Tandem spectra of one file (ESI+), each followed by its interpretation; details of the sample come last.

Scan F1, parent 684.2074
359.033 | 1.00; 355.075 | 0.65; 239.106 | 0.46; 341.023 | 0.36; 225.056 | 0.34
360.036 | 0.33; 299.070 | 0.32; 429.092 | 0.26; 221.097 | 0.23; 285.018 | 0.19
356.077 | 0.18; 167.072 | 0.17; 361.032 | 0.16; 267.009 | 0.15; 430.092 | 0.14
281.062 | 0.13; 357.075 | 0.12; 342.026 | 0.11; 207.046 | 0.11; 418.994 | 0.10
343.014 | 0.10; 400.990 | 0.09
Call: Reads as siloxane background ion. A better scan would help confirm this. Estimated probability 0.93. Retention time: 761 s.

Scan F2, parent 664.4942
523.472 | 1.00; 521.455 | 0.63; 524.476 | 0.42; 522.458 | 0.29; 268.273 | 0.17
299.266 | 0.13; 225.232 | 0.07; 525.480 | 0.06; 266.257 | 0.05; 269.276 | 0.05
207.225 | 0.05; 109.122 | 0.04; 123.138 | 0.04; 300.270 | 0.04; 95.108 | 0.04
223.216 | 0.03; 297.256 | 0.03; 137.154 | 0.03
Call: C35H71NO8P+; most likely C35H70NO8P as [M+H]+. No structure assigned. A better scan would help confirm this. Estimated probability 0.88. Retention time: 654 s.
Assigned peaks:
m/z 523.472 C33H63O4+

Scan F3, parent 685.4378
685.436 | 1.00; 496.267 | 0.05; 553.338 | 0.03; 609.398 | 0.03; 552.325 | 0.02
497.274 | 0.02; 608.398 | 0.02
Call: Best ion formula, uncertain: C42H63NaO4P+. This ion alone may not settle the call. Retention time: 738 s.

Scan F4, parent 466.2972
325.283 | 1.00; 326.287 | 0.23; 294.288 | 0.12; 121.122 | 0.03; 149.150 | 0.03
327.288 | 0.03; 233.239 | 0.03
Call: Best ion formula, uncertain: C22H45NO7P+. A better scan would help confirm this. Retention time: 402 s.

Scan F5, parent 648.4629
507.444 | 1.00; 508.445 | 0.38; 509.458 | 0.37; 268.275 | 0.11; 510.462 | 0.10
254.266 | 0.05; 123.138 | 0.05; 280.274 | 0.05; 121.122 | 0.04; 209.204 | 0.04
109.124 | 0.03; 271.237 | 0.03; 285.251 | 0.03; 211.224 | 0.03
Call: The ion is C34H67NO8P+. Likely class: Glycerophospholipids. A better scan would help confirm this. Estimated probability 0.93. Retention time: 600 s.
Assigned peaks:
m/z 507.444 C32H59O4+
m/z 509.458 C32H61O4+

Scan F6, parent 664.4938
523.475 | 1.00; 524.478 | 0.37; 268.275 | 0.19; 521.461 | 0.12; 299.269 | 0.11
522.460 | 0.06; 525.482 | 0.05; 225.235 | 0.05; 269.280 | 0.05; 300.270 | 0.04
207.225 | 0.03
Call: The ion is C35H71NO8P+. A better scan would help confirm this. Estimated probability 0.95. Retention time: 504 s.
Assigned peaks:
m/z 521.461 C33H61O4+
m/z 523.475 C33H63O4+

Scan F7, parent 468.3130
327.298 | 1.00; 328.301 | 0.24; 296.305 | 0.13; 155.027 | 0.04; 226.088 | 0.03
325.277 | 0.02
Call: The ion is C22H47NO7P+. Retention time: 438 s.

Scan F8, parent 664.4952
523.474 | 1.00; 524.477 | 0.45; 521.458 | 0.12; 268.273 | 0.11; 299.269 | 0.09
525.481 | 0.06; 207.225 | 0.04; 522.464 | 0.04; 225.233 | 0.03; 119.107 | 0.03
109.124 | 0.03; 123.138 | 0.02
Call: Best ion formula, uncertain: C35H71NO8P+. Likely class: Glycerophospholipids. A better scan would help confirm this. Estimated probability 0.89. Retention time: 541 s.
Assigned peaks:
m/z 521.458 C33H61O4+
m/z 523.474 C33H63O4+

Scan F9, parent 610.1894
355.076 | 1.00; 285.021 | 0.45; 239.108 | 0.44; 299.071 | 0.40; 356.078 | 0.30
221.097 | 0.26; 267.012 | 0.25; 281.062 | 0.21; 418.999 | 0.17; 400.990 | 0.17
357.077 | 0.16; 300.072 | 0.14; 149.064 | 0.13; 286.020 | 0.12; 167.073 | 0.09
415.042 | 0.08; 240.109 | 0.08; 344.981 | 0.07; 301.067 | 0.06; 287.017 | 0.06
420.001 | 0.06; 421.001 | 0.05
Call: Reads as siloxane background ion. A better scan would help confirm this. Estimated probability 0.93. Retention time: 725 s.

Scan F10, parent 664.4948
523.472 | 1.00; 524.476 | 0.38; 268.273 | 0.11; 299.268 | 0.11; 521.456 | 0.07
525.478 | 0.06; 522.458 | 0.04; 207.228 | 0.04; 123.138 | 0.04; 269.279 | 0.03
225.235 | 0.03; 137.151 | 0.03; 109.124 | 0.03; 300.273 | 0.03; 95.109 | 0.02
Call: Best ion formula, uncertain: C35H71NO8P+. A better scan would help confirm this. Estimated probability 0.85. Retention time: 577 s.
Assigned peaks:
m/z 523.472 C33H63O4+

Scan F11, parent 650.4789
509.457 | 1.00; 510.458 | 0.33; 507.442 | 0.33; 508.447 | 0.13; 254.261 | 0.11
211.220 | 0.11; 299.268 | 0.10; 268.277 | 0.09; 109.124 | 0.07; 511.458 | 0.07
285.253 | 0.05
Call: C34H69NO8P+; most likely C34H68NO8P as [M+H]+. No structure assigned. A better scan would help confirm this. Estimated probability 0.79. Retention time: 644 s.
Assigned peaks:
m/z 507.442 C32H59O4+
m/z 509.457 C32H61O4+

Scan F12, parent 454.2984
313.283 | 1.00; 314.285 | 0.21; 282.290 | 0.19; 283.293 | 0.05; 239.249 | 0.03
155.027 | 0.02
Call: Best ion formula, uncertain: C21H45NO7P+. A better scan would help confirm this. Retention time: 419 s.

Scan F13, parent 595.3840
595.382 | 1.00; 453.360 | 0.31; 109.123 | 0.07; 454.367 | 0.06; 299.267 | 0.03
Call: [M+Na]+ of C31H56O9; best candidate, uncertain: CCCCCCCCCc1ccc(OCCOCCOCCOCCOCCOCCOCCOCCO)cc1. This ion alone may not settle the call. Estimated probability 0.57. Retention time: 460 s.

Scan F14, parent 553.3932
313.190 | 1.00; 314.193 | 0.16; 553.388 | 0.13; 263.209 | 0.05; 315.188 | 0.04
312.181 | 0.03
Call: Best ion formula, uncertain: C30H58NaO5S+. A better scan would help confirm this. Much of the strong signal is not assigned to this ion. Retention time: 683 s.

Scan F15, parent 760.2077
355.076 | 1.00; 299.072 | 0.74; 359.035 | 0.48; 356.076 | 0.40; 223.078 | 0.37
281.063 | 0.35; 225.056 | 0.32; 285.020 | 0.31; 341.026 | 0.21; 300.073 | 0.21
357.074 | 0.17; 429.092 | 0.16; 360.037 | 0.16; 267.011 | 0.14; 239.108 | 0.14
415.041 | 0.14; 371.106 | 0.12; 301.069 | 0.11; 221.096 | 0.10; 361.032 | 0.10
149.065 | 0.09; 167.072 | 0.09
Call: Reads as siloxane background ion. A better scan would help confirm this. Estimated probability 0.90. Retention time: 708 s.

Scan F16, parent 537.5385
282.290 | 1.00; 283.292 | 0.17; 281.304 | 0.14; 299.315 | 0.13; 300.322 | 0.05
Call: The ion is C34H69N2O2+. A better scan would help confirm this. Retention time: 695 s.

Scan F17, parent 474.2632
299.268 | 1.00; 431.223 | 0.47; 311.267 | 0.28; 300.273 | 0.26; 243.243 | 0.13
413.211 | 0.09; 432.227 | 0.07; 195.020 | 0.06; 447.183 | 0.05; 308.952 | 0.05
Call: Best ion formula, uncertain: C21H42NNaO7P+. This ion alone may not settle the call. Retention time: 389 s.

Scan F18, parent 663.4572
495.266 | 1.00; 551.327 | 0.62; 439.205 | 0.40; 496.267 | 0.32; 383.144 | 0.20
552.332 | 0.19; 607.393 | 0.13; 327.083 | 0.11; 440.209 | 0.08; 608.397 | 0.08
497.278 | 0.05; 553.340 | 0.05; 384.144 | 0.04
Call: [M+H]+ of C42H63O4P, probably Tris(2,4-di-tert-butylphenyl)phosphate, CC(C)(C)c1ccc(OP(=O)(Oc2ccc(C(C)(C)C)cc2C(C)(C)C)Oc2ccc(C(C)(C)C)cc2C(C)(C)C)c(C(C)(C)C)c1. Likely class: Organic phosphoric acids and derivatives. Estimated probability 0.84. Retention time: 737 s.
Assigned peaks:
m/z 383.144 C22H24O4P+
m/z 439.205 C26H32O4P+
m/z 495.266 C30H40O4P+
m/z 551.327 C34H48O4P+
m/z 607.393 C38H56O4P+
Chance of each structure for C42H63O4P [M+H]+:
84% Tris(2,4-di-tert-butylphenyl)phosphate, CC(C)(C)c1ccc(OP(=O)(Oc2ccc(C(C)(C)C)cc2C(C)(C)C)Oc2ccc(C(C)(C)C)cc2C(C)(C)C)c(C(C)(C)C)c1
16% none of these

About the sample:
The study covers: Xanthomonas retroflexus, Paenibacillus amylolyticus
MS platform: microTOF LC
Preparation in this study: Agar plugs extracted with methanol, butanol and ethyl acetate, pooled, dried and redissolved in 20% methanol. Kinetex C18 column, water/acetonitrile with formic acid gradient, micrOTOF-Q II, positive ESI, data-dependent MS/MS.
Time: 48 h
Extract: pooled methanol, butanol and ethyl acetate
Medium: 50% tryptic soy agar
Study: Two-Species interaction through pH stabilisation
